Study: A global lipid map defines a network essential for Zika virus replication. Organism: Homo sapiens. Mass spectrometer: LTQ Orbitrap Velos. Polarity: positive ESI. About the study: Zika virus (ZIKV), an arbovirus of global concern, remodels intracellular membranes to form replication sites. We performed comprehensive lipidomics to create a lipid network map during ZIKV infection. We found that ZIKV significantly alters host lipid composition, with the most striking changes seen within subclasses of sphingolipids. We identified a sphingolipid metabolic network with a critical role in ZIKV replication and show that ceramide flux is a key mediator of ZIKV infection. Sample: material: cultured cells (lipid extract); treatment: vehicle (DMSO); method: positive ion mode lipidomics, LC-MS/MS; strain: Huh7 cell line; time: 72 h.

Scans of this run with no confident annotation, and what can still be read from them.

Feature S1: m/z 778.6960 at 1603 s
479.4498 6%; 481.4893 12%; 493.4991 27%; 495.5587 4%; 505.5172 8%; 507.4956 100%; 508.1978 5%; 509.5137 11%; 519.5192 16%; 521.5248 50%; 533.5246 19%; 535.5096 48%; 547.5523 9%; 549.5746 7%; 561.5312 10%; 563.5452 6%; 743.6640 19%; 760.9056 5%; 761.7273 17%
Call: Ion formula C48H92NO6+; adduct and structure open. A better scan would help confirm this.

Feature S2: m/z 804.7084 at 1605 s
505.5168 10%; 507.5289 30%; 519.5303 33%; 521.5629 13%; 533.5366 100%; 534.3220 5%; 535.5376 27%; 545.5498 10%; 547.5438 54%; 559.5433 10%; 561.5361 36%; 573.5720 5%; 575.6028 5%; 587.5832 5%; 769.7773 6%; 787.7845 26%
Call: Ion formula probably C50H94NO6+.

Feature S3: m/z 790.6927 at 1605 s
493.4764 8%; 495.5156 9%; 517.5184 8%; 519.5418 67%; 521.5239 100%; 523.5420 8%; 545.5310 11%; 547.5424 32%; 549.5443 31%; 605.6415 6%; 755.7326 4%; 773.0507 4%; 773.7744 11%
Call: Ion formula C49H92NO6+; adduct and structure open. A better scan would help confirm this.

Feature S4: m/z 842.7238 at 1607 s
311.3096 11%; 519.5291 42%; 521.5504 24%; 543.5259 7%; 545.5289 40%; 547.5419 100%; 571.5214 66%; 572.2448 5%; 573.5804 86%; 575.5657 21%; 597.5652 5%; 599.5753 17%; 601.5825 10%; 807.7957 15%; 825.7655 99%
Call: Ion formula probably C53H96NO6+.

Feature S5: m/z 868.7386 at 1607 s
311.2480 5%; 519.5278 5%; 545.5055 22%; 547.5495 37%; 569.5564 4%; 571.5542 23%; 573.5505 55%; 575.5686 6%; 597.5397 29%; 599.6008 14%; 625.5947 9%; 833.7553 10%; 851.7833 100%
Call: Ion formula probably C55H98NO6+.

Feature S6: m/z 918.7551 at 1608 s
311.3508 14%; 337.3813 6%; 571.6733 5%; 573.5826 100%; 575.6519 7% (C41H83+); 621.5871 23% (C43H75NO+•); 647.6954 27%; 649.5585 6% (C44H73O3+); 883.8591 5%; 901.8643 57%
Call: Ion formula probably C59H100NO6+.

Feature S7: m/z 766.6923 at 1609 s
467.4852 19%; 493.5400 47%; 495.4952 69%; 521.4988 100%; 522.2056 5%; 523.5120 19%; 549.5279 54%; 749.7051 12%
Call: Ion formula probably C47H92NO6+.

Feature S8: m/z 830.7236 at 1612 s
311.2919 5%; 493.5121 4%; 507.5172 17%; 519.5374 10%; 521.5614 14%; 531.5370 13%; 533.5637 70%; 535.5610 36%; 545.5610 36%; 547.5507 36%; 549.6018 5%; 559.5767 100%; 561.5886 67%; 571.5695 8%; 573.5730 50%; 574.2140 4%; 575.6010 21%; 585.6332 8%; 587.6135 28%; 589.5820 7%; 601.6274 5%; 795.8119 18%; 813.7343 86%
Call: Ion formula probably C52H96NO6+.

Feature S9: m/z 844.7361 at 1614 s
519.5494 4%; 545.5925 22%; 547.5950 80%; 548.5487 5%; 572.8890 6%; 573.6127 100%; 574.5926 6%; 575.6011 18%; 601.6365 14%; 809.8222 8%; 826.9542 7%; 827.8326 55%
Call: Ion formula C53H98NO6+; adduct and structure open. A better scan would help confirm this.

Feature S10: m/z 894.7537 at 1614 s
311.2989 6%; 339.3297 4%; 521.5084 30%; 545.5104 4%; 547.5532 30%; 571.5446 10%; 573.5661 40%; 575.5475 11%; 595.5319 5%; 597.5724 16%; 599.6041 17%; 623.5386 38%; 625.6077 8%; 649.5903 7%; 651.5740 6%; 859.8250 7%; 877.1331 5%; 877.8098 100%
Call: Ion formula probably C57H100NO6+.

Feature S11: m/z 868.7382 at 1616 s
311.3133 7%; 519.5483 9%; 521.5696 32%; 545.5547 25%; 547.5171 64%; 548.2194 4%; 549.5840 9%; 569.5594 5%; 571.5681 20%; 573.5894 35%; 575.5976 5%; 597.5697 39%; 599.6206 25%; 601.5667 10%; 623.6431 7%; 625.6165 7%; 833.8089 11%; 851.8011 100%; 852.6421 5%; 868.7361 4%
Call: Ion formula probably C55H98NO6+.

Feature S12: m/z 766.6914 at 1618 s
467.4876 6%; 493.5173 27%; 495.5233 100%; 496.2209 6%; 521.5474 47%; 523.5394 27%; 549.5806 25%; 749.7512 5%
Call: Ion formula probably C47H92NO6+. A better scan would help confirm this.

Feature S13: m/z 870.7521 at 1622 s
547.5701 6%; 571.5907 9%; 573.5447 81% (C35H73O5+); 574.3088 4%; 575.6011 10%; 599.5978 40% (C38H79O4+); 601.5941 9% (C41H77O2+); 835.7949 10%; 853.7815 100%
Call: Ion formula probably C55H100NO6+. A better scan would help confirm this.

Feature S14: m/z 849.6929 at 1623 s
95.0854 2% (C7H11+); 109.1012 1% (C8H13+); 121.1014 2% (C9H13+); 123.1169 1% (C9H15+); 135.1172 2% (C10H15+); 137.1330 1% (C10H17+); 219.2111 1% (C16H27+); 237.2221 2% (C16H29O+); 311.2585 1% (C19H35O3+); 545.4576 3%; 547.4736 10% (C35H63O4+); 548.4781 1%; 567.4399 4%; 569.4551 13%; 570.4583 1%; 573.4894 13% (C37H65O4+); 574.4922 1%; 575.5043 2%; 595.4708 18%; 596.4764 2%; 597.4869 2%; 599.5043 1%; 601.5233 2% (C39H69O4+); 621.4880 1% (C39H66NaO4+); 623.5018 2%; 849.6964 100% (C53H94NaO6+ precursor)
Call: Ion formula probably C53H94NaO6+.

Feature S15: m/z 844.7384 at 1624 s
545.5370 16%; 547.5123 63% (C36H67O3+); 573.5433 100%; 574.3046 4%; 575.5398 22% (C38H71O3+); 599.5767 4% (C41H75O2+); 601.5729 11%; 809.7936 8%; 827.7386 45% (C53H97NO5+•)
Call: Ion formula C53H98NO6+; adduct and structure open. A better scan would help confirm this.
